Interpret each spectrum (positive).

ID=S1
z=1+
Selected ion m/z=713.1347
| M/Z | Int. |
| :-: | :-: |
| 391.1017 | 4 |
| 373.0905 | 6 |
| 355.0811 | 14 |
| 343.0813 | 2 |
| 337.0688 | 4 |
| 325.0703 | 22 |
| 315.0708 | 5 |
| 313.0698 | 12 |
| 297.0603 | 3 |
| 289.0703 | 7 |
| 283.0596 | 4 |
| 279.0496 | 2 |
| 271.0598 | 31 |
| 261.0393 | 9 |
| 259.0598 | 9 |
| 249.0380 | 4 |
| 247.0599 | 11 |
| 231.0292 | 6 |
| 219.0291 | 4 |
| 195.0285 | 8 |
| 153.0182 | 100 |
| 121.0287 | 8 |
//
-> [M+H]+ of C33H28O18; a weak lead is O=C(OC1C(c2c(O)cc(O)c(C(=O)c3ccc(O)cc3)c2O)OC(CO)C(O)C1OC(=O)c1cc(O)c(O)c(O)c1)c1cc(O)c(O)c(O)c1 or something close to it. Class: Organooxygen compounds. Retention 4.0 min.
Assigned peaks: m/z 121.0287 C7H5O2+; m/z 153.0182 C7H5O4+; m/z 195.0285 C9H7O5+; m/z 231.0292 C12H7O5+; m/z 247.0599 C13H11O5+; m/z 259.0598 C14H11O5+; m/z 261.0393 C13H9O6+; m/z 271.0598 C15H11O5+; m/z 289.0703 C15H13O6+; m/z 313.0698 C17H13O6+; m/z 315.0708 C13H15O9+; m/z 325.0703 C18H13O6+; m/z 355.0811 C19H15O7+; m/z 373.0905 C19H17O8+

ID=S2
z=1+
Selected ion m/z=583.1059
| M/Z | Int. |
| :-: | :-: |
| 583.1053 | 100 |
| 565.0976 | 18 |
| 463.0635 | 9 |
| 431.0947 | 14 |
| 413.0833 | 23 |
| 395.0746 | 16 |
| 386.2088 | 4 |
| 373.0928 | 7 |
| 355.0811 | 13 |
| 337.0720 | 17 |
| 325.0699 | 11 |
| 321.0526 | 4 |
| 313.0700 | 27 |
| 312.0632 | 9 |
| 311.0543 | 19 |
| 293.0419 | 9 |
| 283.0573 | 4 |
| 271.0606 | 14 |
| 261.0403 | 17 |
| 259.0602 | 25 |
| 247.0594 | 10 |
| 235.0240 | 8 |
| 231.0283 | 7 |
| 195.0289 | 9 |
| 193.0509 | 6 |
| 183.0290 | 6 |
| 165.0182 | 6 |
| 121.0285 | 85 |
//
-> [M+Na]+ of C26H24O14; probably O=C(OC1C(c2c(O)cc(O)c(C(=O)c3ccc(O)cc3)c2O)OC(CO)C(O)C1O)c1cc(O)c(O)c(O)c1 or a near isomer. Class: Organooxygen compounds. Another ion of the same compound would help confirm this. Retention 4.0 min.
Assigned peaks: m/z 121.0285 C7H5O2+; m/z 165.0182 C8H5O4+; m/z 183.0290 C8H7O5+; m/z 195.0289 C9H7O5+; m/z 231.0283 C12H7O5+; m/z 235.0240 C11H7O6+; m/z 247.0594 C13H11O5+; m/z 259.0602 C14H11O5+; m/z 261.0403 C13H9O6+; m/z 271.0606 C15H11O5+; m/z 283.0573 C14H12NaO5+; m/z 293.0419 C15H10NaO5+; m/z 311.0543 C17H11O6+; m/z 312.0632 C17H12O6+•; m/z 313.0700 C17H13O6+; m/z 325.0699 C18H13O6+; m/z 337.0720 C19H13O6+; m/z 355.0811 C19H15O7+; m/z 373.0928 C19H17O8+; m/z 413.0833 C19H18NaO9+; m/z 431.0947 C19H20NaO10+; m/z 463.0635 C22H16NaO10+; m/z 565.0976 C26H22NaO13+ (loss of H2O); m/z 583.1053 C26H24NaO14+ precursor

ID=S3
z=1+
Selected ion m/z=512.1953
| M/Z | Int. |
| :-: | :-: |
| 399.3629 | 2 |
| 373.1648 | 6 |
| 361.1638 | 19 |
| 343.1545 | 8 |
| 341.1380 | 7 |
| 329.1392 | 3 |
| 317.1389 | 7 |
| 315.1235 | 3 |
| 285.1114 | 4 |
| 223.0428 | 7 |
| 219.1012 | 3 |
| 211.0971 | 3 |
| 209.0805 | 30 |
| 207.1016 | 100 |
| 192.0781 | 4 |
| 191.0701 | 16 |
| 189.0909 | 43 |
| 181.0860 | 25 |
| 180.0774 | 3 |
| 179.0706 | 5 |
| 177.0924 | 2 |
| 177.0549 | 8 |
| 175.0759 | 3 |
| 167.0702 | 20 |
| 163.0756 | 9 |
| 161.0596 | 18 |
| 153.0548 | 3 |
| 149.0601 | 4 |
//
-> Ion formula probably C24H34NO9S+. Retention 4.0 min.
Assigned peaks: m/z 161.0596 C10H9O2+; m/z 163.0756 C10H11O2+; m/z 167.0702 C9H11O3+; m/z 177.0549 C10H9O3+; m/z 179.0706 C10H11O3+; m/z 181.0860 C10H13O3+; m/z 189.0909 C12H13O2+; m/z 191.0701 C11H11O3+; m/z 207.1016 C12H15O3+; m/z 209.0805 C11H13O4+; m/z 223.0428 C11H11O3S+; m/z 285.1114 C17H17O4+; m/z 317.1389 C18H21O5+; m/z 341.1380 C20H21O5+; m/z 343.1545 C20H23O5+; m/z 361.1638 C20H25O6+; m/z 373.1648 C21H25O6+

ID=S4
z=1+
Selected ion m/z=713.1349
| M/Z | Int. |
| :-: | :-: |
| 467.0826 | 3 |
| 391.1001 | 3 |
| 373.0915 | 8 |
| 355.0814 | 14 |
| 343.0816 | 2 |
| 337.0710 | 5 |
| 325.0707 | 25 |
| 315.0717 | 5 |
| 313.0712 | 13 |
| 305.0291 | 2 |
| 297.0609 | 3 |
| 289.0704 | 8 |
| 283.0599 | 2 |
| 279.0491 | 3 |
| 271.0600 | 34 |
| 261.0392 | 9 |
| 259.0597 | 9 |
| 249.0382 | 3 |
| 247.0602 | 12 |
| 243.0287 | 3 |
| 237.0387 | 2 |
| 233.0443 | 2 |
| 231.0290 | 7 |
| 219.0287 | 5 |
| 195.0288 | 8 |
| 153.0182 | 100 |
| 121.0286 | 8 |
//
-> [M+H]+ of C33H28O18; a weak lead is O=C(OC1C(c2c(O)cc(O)c(C(=O)c3ccc(O)cc3)c2O)OC(CO)C(O)C1OC(=O)c1cc(O)c(O)c(O)c1)c1cc(O)c(O)c(O)c1 or something close to it. Class: Organooxygen compounds. Retention 4.0 min.
Assigned peaks: m/z 121.0286 C7H5O2+; m/z 153.0182 C7H5O4+; m/z 195.0288 C9H7O5+; m/z 219.0287 C11H7O5+; m/z 231.0290 C12H7O5+; m/z 247.0602 C13H11O5+; m/z 259.0597 C14H11O5+; m/z 261.0392 C13H9O6+; m/z 271.0600 C15H11O5+; m/z 289.0704 C15H13O6+; m/z 313.0712 C17H13O6+; m/z 315.0717 C13H15O9+; m/z 325.0707 C18H13O6+; m/z 337.0710 C19H13O6+; m/z 355.0814 C19H15O7+; m/z 373.0915 C19H17O8+

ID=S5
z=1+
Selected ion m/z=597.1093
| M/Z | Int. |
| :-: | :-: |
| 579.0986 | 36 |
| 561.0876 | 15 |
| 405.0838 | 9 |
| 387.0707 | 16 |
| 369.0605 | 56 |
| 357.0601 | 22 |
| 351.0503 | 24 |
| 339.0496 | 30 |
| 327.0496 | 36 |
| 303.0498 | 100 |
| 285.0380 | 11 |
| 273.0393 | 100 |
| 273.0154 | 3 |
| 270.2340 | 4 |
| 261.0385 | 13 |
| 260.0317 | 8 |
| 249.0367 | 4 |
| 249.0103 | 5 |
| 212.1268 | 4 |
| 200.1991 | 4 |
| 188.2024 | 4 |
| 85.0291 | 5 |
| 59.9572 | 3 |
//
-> Ion formula probably C25H25O17+. Retention 4.0 min.
Assigned peaks: m/z 85.0291 C4H5O2+; m/z 261.0385 C13H9O6+; m/z 273.0393 C14H9O6+; m/z 303.0498 C15H11O7+; m/z 327.0496 C17H11O7+; m/z 339.0496 C18H11O7+; m/z 351.0503 C19H11O7+; m/z 357.0601 C18H13O8+; m/z 369.0605 C19H13O8+; m/z 387.0707 C19H15O9+; m/z 561.0876 C25H21O15+ (loss of 2 H2O); m/z 579.0986 C25H23O16+ (loss of H2O)

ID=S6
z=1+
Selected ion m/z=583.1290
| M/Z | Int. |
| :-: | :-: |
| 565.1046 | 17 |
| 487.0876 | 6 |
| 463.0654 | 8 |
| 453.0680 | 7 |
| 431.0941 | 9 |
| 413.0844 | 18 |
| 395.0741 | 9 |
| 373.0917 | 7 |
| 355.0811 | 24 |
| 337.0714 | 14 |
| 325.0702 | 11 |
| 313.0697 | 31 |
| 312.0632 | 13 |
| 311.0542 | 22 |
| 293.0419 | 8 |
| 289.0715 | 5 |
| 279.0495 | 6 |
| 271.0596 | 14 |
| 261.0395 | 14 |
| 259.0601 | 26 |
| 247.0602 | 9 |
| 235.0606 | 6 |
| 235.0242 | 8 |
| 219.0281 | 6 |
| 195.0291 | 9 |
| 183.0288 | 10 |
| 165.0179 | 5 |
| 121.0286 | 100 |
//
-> Ranked ion formulas (unconfirmed): C19H28N4O15P+, score 0.09. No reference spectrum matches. Retention 4.1 min.

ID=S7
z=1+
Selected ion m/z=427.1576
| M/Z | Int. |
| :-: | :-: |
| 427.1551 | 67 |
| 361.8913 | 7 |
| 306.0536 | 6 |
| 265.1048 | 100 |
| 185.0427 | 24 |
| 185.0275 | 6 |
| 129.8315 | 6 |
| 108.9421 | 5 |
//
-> Ion formula probably C18H28NaO10+. Retention 4.1 min.
Assigned peaks: m/z 185.0427 C6H10NaO5+; m/z 265.1048 C12H18NaO5+; m/z 427.1551 C18H28NaO10+ precursor
Candidates for C18H28O10 [M+Na]+, with the chance of each: CC(=CC=CCC(C)C(O)CC(=O)O)C(=O)OC1OC(CO)C(O)C(O)C1O, p=0.09; COC(=O)C1=C(C)OC(OC2OC(CO)C(O)C(O)C2O)C2C1CC(O)C2C, p=0.04; other, p=0.87

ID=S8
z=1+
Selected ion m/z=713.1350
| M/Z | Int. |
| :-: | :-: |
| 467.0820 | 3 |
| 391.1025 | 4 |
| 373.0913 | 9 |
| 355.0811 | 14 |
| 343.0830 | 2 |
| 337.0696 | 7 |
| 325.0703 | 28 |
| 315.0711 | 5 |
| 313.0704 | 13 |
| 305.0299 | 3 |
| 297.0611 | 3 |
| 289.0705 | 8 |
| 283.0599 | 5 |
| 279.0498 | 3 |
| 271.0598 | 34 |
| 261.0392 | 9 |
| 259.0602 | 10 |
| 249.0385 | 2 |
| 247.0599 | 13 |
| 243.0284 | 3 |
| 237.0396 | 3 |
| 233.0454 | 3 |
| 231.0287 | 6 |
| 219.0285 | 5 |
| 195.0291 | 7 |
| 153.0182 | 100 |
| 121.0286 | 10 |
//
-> [M+H]+ of C33H28O18; a weak lead is O=C(OC1C(c2c(O)cc(O)c(C(=O)c3ccc(O)cc3)c2O)OC(CO)C(O)C1OC(=O)c1cc(O)c(O)c(O)c1)c1cc(O)c(O)c(O)c1 or something close to it. Class: Organooxygen compounds. Retention 4.1 min.
Assigned peaks: m/z 121.0286 C7H5O2+; m/z 153.0182 C7H5O4+; m/z 195.0291 C9H7O5+; m/z 219.0285 C11H7O5+; m/z 231.0287 C12H7O5+; m/z 247.0599 C13H11O5+; m/z 259.0602 C14H11O5+; m/z 261.0392 C13H9O6+; m/z 271.0598 C15H11O5+; m/z 283.0599 C16H11O5+; m/z 289.0705 C15H13O6+; m/z 313.0704 C17H13O6+; m/z 315.0711 C13H15O9+; m/z 325.0703 C18H13O6+; m/z 337.0696 C19H13O6+; m/z 355.0811 C19H15O7+; m/z 373.0913 C19H17O8+

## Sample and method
Source: Mangifera indica
Mass spectrometer: Orbitrap Fusion
Sample: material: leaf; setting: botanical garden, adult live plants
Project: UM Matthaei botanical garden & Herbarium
